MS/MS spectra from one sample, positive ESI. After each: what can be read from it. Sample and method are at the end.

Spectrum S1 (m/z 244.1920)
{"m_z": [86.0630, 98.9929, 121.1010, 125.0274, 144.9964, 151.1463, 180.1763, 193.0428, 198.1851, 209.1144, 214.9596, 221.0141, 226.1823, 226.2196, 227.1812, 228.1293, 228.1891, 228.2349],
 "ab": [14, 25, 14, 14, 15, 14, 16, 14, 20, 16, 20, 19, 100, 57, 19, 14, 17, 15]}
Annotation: Tentative composition C13H26NO3+. Much of the strong signal is not assigned to this ion. Eluted at 308 s.

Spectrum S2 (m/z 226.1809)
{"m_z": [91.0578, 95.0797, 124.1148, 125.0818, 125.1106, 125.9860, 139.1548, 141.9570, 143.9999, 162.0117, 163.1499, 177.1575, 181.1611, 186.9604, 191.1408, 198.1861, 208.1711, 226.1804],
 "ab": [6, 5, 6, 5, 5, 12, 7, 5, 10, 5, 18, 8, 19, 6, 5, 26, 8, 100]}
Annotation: The ion is C13H24NO2+. Eluted at 307 s.

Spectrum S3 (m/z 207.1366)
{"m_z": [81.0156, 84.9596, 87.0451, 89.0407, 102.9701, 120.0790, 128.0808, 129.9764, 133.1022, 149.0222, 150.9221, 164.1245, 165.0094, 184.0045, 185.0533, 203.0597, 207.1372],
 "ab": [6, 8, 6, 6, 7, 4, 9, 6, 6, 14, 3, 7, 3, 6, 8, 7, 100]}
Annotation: Fragments with one fitting formula: 133.1022 C10H13+, 87.0451 C4H7O2+. Eluted at 291 s.

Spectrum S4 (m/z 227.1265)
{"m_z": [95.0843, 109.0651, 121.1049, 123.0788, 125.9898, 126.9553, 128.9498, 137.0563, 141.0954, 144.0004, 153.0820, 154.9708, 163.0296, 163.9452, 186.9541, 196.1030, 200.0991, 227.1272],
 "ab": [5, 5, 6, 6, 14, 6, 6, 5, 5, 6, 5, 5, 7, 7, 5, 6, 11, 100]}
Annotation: Losses from the precursor: C5H8O4 to 95.0843. Eluted at 291 s.

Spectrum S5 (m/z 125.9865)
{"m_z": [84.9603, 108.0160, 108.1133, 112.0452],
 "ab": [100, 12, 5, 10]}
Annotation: Likely inorganic or metal-containing ion. A better scan would help confirm this. Eluted at 269 s.

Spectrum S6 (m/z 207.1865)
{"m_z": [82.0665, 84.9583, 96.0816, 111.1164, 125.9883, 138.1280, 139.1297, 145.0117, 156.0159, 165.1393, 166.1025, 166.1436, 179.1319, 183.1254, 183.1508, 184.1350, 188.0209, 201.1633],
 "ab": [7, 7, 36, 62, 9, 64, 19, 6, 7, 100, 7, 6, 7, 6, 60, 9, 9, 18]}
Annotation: Likely formula C13H22N2 ([M+H]+, ion C13H23N2+). A better scan would help confirm this. Eluted at 314 s.
Annotated peaks: 96.0816: C6H10N+; 111.1164: C8H15+ loss of C5H8N2; 138.1280: C9H16N+ loss of C4H7N; 165.1393: C10H17N2+ loss of C3H6

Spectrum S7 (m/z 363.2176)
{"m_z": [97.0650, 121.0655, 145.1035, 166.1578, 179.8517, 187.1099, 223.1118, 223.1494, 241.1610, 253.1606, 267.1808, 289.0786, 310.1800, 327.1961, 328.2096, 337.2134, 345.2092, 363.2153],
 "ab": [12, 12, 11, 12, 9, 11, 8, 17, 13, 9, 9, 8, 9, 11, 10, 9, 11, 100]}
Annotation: Likely formula C21H30O5 ([M+H]+, ion C21H31O5+). Eluted at 265 s.

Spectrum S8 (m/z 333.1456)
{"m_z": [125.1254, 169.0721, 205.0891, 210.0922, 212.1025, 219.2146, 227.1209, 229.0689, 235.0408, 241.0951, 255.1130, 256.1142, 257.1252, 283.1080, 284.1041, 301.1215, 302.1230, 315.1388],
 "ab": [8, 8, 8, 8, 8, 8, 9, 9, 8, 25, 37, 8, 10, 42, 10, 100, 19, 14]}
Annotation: The ion is C17H21N2O5+. A better scan would help confirm this. Eluted at 247 s.

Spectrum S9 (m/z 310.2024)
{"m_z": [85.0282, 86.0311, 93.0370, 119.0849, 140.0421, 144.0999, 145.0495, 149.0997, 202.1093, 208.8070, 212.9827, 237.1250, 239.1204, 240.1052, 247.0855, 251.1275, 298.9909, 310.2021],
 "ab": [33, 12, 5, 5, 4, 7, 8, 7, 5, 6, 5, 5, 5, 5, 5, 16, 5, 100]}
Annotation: The ion is C17H28NO4+. Eluted at 263 s.

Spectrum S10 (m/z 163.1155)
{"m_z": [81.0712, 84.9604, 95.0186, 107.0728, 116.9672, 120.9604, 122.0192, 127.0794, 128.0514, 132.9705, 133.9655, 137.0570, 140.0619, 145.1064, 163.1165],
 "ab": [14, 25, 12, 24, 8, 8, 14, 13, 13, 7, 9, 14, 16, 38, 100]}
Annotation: Tentative composition C8H19OS+. A better scan would help confirm this. Eluted at 290 s.

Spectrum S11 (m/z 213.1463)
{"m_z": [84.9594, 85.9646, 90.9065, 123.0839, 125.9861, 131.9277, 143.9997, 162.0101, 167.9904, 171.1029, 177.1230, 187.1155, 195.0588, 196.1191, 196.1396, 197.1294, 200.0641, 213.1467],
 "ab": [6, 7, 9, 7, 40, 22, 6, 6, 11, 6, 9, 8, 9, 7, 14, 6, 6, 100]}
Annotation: Losses from the precursor: NH3 to 196.1191. Eluted at 280 s.

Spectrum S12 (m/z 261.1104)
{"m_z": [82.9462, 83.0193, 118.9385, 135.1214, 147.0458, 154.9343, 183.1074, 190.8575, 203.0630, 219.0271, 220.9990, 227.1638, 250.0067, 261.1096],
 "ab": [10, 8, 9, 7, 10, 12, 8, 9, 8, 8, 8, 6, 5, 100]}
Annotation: Tentative composition C13H18NaO4+. A better scan would help confirm this. Eluted at 304 s.

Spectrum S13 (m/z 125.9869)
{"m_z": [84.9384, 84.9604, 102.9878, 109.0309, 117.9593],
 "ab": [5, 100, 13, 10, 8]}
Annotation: Likely inorganic or metal-containing ion. A better scan would help confirm this. Eluted at 246 s.

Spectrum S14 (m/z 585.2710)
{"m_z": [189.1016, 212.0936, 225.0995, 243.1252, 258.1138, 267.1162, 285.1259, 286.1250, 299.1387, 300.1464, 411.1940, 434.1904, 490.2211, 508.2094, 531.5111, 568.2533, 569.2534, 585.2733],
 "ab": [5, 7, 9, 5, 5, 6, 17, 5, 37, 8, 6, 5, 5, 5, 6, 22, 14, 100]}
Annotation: Tentative composition C33H37N4O6+. Class: Tetrapyrroles and derivatives. Eluted at 245 s.
Annotated peaks: 212.0936: C10H14NO4+; 225.0995: C9H13N4O3+; 243.1252: C13H15N4O+; 258.1138: C15H16NO3+; 267.1162: C21H15+; 285.1259: C16H17N2O3+; 286.1250: C20H16NO+; 299.1387: C17H19N2O3+; 300.1464: C14H22NO6+; 411.1940: C23H27N2O5+; 434.1904: C28H24N3O2+; 490.2211: C29H32NO6+ loss of C4H5N3; 508.2094: C30H28N4O4+•; 569.2534: C33H35N3O6+•; 585.2733: precursor
Ranked candidates for C33H36N4O6 [M+H]+: C=CC1=C(C)C(=O)NC1=Cc1[nH]c(Cc2[nH]c(C=C3NC(=O)C(C)=C3C=C)c(C)c2CCC(=O)O)c(CCC(=O)O)c1C, p=0.14; C=Cc1c(Cc2[nH]c(C=C3NC(=O)C(CCC(=O)O)=C3C)c(C)c2C=C)[nH]c(C=C2NC(=O)C(CCC(=O)O)=C2C)c1C, p=0.05; C=Cc1c(Cc2[nH]c(C=C3NC(=O)C(C)=C3CCC(=O)O)c(C)c2C=C)[nH]c(C=C2NC(=O)C(C)=C2CCC(=O)O)c1C, p=0.04; other, p=0.77

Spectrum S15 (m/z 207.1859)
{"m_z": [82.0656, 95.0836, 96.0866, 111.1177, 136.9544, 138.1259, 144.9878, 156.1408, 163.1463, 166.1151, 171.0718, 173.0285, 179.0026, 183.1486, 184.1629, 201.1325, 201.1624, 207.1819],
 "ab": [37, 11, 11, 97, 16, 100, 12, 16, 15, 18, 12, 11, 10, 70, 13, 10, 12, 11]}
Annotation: Likely formula C13H22N2 ([M+H]+, ion C13H23N2+). Much of the strong signal is not assigned to this ion. Eluted at 313 s.

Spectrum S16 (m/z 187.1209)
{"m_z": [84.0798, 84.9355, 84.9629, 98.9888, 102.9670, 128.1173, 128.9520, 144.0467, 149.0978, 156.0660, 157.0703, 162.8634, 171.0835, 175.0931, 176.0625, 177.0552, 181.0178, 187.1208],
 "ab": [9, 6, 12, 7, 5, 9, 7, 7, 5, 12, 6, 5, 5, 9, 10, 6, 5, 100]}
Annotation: Tentative composition C10H16N2Na+. This ion alone may not settle the call. Eluted at 314 s.

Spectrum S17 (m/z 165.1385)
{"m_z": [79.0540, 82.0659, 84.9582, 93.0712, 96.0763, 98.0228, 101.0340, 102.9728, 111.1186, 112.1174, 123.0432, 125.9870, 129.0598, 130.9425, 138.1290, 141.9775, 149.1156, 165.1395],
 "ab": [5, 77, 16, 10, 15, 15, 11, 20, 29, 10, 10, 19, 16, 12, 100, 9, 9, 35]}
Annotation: Likely formula C10H16N2 ([M+H]+, ion C10H17N2+). A better scan would help confirm this. Eluted at 313 s.
Annotated peaks: 79.0540: C6H7+ loss of C4H10N2; 82.0659: C5H8N+ loss of C5H9N; 93.0712: C7H9+ loss of C3H8N2; 138.1290: C9H16N+ loss of HCN; 165.1395: precursor
Ranked candidates for C10H16N2 [M+H]+: 2,5-diisocyano-2,4-dimethylhexane, [C-]#[N+]C(C)C(C)CC(C)(C)[N+]#[C-], p=0.11; other, p=0.89

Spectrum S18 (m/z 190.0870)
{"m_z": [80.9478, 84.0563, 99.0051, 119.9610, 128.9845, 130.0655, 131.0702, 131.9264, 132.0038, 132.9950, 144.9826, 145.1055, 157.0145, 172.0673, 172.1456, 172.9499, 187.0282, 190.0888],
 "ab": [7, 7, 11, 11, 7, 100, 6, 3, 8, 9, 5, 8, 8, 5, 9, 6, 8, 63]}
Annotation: Losses from the precursor: C2H4O2 to 130.0655. Fragments with one fitting formula: 130.0655 C9H8N+. Ranked ion formulas (unconfirmed): C11H12NO2+ (score 0.34, explains 23%). Eluted at 249 s.

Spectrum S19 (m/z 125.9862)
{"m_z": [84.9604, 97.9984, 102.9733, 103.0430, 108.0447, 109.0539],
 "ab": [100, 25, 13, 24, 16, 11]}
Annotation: Likely inorganic or metal-containing ion. A better scan would help confirm this. Eluted at 250 s.

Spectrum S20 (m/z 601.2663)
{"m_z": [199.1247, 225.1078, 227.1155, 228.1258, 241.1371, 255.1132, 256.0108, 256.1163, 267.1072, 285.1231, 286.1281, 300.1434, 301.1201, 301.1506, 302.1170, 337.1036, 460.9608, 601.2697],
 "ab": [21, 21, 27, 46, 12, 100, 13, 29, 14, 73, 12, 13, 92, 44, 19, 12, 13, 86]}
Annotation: Tentative composition C33H37N4O7+. Class: Tetrapyrroles and derivatives. Eluted at 237 s.
Annotated peaks: 199.1247: C13H15N2+; 225.1078: C7H17N2O6+; 227.1155: C9H15N4O3+; 228.1258: C14H16N2O+•; 255.1132: C15H15N2O2+; 285.1231: C16H17N2O3+; 301.1201: C16H17N2O4+; 301.1506: C12H21N4O5+; 337.1036: C15H17N2O7+; 601.2697: precursor

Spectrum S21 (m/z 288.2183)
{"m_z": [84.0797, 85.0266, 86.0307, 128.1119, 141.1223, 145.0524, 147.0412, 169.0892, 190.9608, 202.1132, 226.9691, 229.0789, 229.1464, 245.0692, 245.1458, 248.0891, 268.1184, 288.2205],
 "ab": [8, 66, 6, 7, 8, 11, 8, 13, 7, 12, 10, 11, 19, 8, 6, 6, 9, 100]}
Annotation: Losses from the precursor: C3H9N to 229.1464. Eluted at 266 s.

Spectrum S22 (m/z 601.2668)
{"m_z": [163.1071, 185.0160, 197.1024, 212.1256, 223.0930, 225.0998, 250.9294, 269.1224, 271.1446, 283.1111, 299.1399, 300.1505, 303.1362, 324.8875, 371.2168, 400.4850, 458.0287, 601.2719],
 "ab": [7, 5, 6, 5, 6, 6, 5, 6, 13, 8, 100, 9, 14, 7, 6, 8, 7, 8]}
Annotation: Tentative composition C33H37N4O7+. Class: Tetrapyrroles and derivatives. Eluted at 306 s.
Annotated peaks: 197.1024: C7H17O6+; 212.1256: C6H18N3O5+; 223.0930: C7H15N2O6+; 225.0998: C9H13N4O3+; 271.1446: C16H19N2O2+; 299.1399: C17H19N2O3+; 300.1505: C20H18N3+; 303.1362: C16H19N2O4+; 601.2719: precursor

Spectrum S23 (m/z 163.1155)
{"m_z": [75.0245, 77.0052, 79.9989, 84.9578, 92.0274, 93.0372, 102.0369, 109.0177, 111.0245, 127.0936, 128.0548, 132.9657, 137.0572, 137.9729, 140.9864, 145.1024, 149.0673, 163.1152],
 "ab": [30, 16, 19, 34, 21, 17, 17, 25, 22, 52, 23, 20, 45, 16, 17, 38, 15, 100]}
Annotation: Tentative composition C8H19OS+. A better scan would help confirm this. Much of the strong signal is not assigned to this ion. Eluted at 292 s.

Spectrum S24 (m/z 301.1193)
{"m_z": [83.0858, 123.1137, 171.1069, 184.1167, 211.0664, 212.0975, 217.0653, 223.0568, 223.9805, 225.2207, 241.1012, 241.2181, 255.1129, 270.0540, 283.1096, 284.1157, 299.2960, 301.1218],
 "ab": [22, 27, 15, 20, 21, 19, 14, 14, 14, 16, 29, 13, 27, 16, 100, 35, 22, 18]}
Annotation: Likely formula C16H16N2O4 ([M+H]+, ion C16H17N2O4+). Eluted at 248 s.

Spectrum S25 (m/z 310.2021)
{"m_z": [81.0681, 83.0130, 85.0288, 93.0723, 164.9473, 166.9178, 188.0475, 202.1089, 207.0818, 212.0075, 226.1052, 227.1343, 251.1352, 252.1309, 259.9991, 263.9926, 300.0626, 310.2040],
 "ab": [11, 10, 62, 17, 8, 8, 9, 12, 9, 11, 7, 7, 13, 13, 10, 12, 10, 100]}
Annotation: The ion is C17H28NO4+. Eluted at 262 s.

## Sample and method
Species: Homo sapiens
Mass spectrometer: maXis 4G
Preparation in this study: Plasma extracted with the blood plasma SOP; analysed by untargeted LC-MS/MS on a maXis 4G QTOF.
Material: blood plasma
Clinical group: healthy
Dataset: Nobel twin study blood plasma
MassIVE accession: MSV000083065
